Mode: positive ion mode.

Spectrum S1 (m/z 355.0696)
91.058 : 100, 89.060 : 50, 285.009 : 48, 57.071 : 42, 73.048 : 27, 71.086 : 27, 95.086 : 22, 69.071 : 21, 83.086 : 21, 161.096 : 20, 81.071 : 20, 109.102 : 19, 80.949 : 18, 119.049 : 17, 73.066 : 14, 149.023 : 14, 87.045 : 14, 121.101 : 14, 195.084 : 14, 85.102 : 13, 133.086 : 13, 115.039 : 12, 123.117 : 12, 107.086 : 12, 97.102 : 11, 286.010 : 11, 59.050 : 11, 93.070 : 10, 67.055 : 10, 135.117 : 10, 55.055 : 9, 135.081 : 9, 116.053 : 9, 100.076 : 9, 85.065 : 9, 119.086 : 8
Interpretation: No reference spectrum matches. No confident formula. By mass alone: 135.117 C10H15+, 135.081 C9H11O+, 123.117 C9H15+, 121.101 C9H13+, 119.086 C9H11+, 115.039 C5H7O3+, 109.102 C8H13+, 107.086 C8H11+, 100.076 C5H10NO+, 97.102 C7H13+, 95.086 C7H11+, 93.070 C7H9+, 89.060 C4H9O2+, 87.045 C4H7O2+, 85.102 C6H13+, 85.065 C5H9O+, 83.086 C6H11+, 81.071 C6H9+, 73.066 C4H9O+, 71.086 C5H11+, 69.071 C5H9+, 67.055 C5H7+, 59.050 C3H7O+. RT 23.9 min.

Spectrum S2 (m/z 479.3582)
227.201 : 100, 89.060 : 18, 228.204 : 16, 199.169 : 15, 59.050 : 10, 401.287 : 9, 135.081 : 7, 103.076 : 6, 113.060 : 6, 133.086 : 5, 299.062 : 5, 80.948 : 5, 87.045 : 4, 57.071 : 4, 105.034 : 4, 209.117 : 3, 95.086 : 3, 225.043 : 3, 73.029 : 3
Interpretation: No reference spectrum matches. No confident formula. By mass alone: 113.060 C6H9O2+, 103.076 C5H11O2+, 89.060 C4H9O2+, 59.050 C3H7O+. RT 23.9 min.

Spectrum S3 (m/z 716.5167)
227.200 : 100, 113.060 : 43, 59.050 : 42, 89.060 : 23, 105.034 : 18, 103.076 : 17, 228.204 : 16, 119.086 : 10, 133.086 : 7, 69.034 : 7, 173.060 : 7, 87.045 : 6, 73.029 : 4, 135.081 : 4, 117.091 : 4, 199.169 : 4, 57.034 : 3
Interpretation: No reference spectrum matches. No confident formula. By mass alone: 119.086 C9H11+, 113.060 C6H9O2+, 103.076 C5H11O2+, 89.060 C4H9O2+, 87.045 C4H7O2+, 69.034 C4H5O+, 59.050 C3H7O+. RT 23.9 min.

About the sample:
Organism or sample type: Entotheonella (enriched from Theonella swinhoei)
Instrument: Q Exactive
Title: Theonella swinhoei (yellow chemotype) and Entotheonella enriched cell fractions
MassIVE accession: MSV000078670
